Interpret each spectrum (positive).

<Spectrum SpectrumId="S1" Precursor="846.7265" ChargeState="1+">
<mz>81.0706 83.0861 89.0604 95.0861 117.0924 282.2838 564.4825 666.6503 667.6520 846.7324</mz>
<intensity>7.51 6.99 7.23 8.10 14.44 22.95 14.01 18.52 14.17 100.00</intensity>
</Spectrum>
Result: By mass alone: 95.0861 C7H11+, 89.0604 C4H9O2+, 83.0861 C6H11+, 81.0706 C6H9+. Possible markers: 89.0604 (polyethylene glycol unit). It comes off at 5.8 min.

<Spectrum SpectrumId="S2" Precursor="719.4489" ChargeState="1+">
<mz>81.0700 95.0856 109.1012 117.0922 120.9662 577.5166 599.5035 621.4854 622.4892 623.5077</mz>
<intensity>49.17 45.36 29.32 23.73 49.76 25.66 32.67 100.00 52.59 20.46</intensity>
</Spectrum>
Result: By mass alone: 109.1012 C8H13+, 95.0856 C7H11+, 81.0700 C6H9+. It comes off at 6.0 min.

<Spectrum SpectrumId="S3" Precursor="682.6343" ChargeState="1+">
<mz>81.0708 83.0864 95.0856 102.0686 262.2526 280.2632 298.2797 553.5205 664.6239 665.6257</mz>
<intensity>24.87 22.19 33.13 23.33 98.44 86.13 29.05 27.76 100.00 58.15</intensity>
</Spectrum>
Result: A weak lead: Cer 42:1;O4, C42H83NO5, [M+H]+. It comes off at 6.1 min.

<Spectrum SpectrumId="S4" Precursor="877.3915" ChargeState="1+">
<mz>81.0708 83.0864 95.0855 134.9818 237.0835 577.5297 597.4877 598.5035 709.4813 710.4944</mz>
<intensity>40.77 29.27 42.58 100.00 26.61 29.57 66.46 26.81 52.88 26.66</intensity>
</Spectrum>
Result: By mass alone: 95.0855 C7H11+, 83.0864 C6H11+, 81.0708 C6H9+. It comes off at 6.3 min.

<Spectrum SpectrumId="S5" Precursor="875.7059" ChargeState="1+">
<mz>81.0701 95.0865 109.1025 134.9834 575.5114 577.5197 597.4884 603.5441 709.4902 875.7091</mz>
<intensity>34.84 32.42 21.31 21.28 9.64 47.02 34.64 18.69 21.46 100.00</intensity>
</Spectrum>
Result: Composition C55H96NaO6+; not identified further. This ion alone may not settle the call. It comes off at 7.0 min.

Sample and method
Organism or sample type: Zea mays with Bacillus subtilis
MS platform: Q-Exactive
Study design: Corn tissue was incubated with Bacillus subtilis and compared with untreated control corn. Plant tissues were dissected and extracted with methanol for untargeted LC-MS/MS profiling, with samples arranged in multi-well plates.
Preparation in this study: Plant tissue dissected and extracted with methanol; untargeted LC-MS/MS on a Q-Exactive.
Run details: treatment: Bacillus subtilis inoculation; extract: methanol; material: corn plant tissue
Study: Corn-Bacillus Interaction V
Keywords: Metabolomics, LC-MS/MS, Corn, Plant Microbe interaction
